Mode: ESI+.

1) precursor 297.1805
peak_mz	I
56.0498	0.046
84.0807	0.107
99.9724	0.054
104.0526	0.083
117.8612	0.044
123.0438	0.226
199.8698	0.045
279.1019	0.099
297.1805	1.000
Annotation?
Likely formula C15H24N2O4 ([M+H]+, ion C15H25N2O4+). This scan alone may not settle the call. Estimated probability 0.78. It comes off at 2.5 min.

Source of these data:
Sample origin: Mus musculus
Acquired on: Q Exactive
Sleep: sleep deprivation
Extract: methanol-water (1:1)
Method: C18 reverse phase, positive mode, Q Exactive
Latitude and longitude as deposited: 42.06 N, 87.67 W
Material: stool
Strain: C57BL/6N
Time: necropsy
Treatment: BBS (control)
Title: ONR Primary - Stool
Keywords: sleep, GNPS, ONR, Stool, Metabolomics
